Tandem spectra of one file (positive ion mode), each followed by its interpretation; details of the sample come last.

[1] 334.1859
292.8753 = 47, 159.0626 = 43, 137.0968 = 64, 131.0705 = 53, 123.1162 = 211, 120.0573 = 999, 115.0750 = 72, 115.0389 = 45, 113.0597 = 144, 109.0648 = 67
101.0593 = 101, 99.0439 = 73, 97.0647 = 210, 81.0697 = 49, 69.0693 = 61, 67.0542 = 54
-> Likely formula C15H24O7 ([M+NH4]+, ion C15H28NO7+). This scan alone may not settle the call. The spectrum may be mixed. Retention time: 117 s. CE 30.
Peak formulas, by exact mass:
  131.0705 C6H11O3+
  123.1162 C9H15+
  120.0573 C8H8O+•
  115.0750 C6H11O2+
  115.0389 C5H7O3+
  113.0597 C6H9O2+
  109.0648 C7H9O+
  101.0593 C5H9O2+
  99.0439 C5H7O2+
  97.0647 C6H9O+
  81.0697 C6H9+
  69.0693 C5H9+
  67.0542 C5H7+

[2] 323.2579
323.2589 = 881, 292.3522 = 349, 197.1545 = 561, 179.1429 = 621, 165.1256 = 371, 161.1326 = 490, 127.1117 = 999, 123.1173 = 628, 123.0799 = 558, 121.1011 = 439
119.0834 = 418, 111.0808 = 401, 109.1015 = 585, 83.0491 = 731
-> Best ion formula, uncertain: C20H35O3+. Retention time: 117 s. CE 30.
Peak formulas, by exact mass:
  323.2589 C20H35O3+ (precursor)
  179.1429 C12H19O+ (loss of C8H16O2)
  161.1326 C12H17+ (loss of C8H18O3)
  127.1117 C8H15O+ (loss of C12H20O2)
  123.1173 C9H15+
  123.0799 C8H11O+
  121.1011 C9H13+
  111.0808 C7H11O+
  109.1015 C8H13+
  83.0491 C5H7O+

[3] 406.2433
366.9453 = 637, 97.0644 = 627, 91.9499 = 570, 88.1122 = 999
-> Best ion formula, uncertain: C19H36NO8+. Retention time: 117 s. CE 30.
Peak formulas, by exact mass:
  97.0644 C6H9O+
  88.1122 C5H14N+

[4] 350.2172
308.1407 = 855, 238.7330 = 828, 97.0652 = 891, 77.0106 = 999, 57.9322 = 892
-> Best ion formula, uncertain: C16H32NO7+. Some main peaks are unassigned, so the spectrum may be mixed. Retention time: 117 s. CE 30.

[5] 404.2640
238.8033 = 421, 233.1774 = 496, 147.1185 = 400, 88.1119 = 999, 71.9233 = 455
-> Best ion formula, uncertain: C20H38NO7+. This scan alone may not settle the call. Some main peaks are unassigned, so the spectrum may be mixed. Retention time: 117 s. CE 30.

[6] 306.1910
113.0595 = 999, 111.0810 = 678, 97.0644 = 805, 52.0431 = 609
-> Best ion formula, uncertain: C14H28NO6+. Retention time: 117 s. CE 30.
Peak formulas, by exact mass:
  113.0595 C6H9O2+ (loss of C8H19NO4)
  111.0810 C7H11O+ (loss of C7H17NO5)
  97.0644 C6H9O+

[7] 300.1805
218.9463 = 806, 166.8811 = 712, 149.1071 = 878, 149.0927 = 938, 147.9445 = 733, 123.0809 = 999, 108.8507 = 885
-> Best ion formula, uncertain: C15H26NO5+. Some main peaks are unassigned, so the spectrum may be mixed. The spectrum may be mixed. Retention time: 117 s. CE 30.

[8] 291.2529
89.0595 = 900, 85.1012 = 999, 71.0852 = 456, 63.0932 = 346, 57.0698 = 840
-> [M+H]+ of C16H34O4; probably 2-[2-(2-decoxyethoxy)ethoxy]ethanol, CCCCCCCCCCOCCOCCOCCO or a near isomer. Retention time: 118 s. CE 30.
Peak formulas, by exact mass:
  85.1012 C6H13+
  71.0852 C5H11+
  57.0698 C4H9+
Possible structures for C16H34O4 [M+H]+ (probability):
  0.77 2-[2-(2-decoxyethoxy)ethoxy]ethanol, CCCCCCCCCCOCCOCCOCCO
  0.23 something else

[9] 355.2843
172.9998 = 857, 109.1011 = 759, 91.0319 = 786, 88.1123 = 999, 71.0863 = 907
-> Best ion formula, uncertain: C21H39O4+. This scan alone may not settle the call. Some main peaks are unassigned, so the spectrum may be mixed. The spectrum may be mixed. Retention time: 118 s. CE 30.

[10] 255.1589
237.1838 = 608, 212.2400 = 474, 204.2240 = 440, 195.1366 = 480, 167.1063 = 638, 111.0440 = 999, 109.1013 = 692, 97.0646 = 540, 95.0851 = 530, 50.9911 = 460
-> Best ion formula, uncertain: C14H23O4+. The spectrum may be mixed. Retention time: 118 s. CE 30.
Peak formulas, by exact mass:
  195.1366 C12H19O2+ (loss of C2H4O2)
  167.1063 C10H15O2+ (loss of C4H8O2)
  111.0440 C6H7O2+ (loss of C8H16O2)
  109.1013 C8H13+ (loss of C6H10O4)
  97.0646 C6H9O+ (loss of C8H14O3)
  95.0851 C7H11+ (loss of C7H12O4)

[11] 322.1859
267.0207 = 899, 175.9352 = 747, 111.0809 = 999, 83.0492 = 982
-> Best ion formula, uncertain: C14H28NO7+. This scan alone may not settle the call. Retention time: 118 s. CE 30.
Peak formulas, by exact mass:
  111.0809 C7H11O+
  83.0492 C5H7O+

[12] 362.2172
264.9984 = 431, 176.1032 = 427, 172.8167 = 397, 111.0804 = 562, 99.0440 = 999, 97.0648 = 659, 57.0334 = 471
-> Best ion formula, uncertain: C17H32NO7+. Retention time: 118 s. CE 30.
Peak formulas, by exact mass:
  111.0804 C7H11O+
  99.0440 C5H7O2+
  97.0648 C6H9O+
  57.0334 C3H5O+
Possible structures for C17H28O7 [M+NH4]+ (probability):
  0.42 [6-oxo-6-(2-prop-2-enoyloxyethoxy)hexyl] 6-hydroxyhexanoate, C=CC(=O)OCCOC(=O)CCCCCOC(=O)CCCCCO
  0.58 something else

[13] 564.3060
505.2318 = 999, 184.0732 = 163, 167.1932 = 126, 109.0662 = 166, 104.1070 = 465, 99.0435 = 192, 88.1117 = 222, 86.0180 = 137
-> A weak lead: LPC 20:5, C28H48NO7P, [M+Na]+. This scan alone may not settle the call. Retention time: 118 s. CE 30.
Peak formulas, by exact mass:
  505.2318 C25H39NaO7P+ (loss of C3H9N)
  104.1070 C5H14NO+
  99.0435 C5H7O2+
  88.1117 C5H14N+

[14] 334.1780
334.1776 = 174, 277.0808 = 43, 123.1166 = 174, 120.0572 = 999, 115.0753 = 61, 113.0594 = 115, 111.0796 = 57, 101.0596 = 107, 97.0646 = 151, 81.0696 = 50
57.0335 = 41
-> Fragments with one fitting formula: 123.1166 C9H15+, 115.0753 C6H11O2+, 113.0594 C6H9O2+, 101.0596 C5H9O2+, 97.0646 C6H9O+. Tentative formulas, best first: C15H29NO5P+ 0.44; C16H29ClNO4+ 0.30. The spectrum may be mixed. Retention time: 119 s. CE 30.

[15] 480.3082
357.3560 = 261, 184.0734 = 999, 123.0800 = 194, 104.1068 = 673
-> Likely the lipid LPC 15:1 (C23H46NO7P, [M+H]+). The spectrum may be mixed. Retention time: 119 s. CE 30.
Peak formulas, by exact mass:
  184.0734 C5H15NO4P+
  123.0800 C8H11O+
  104.1068 C5H14NO+

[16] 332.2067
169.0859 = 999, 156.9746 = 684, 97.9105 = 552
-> Best ion formula, uncertain: C16H30NO6+. This scan alone may not settle the call. Retention time: 119 s. CE 30.

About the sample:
Source: Caenorhabditis elegans
Mass spectrometer: Thermo Orbitrap ID-X Tribrid
Method: positive mode lipidomics, C18
Genotype: wild type
Time: day 1 adult
Material: whole worms (day 1 adults)
Medium: NGM plates with OP50, 51 mM NaCl
Sample: sample source: C.Elegans tissue
Title: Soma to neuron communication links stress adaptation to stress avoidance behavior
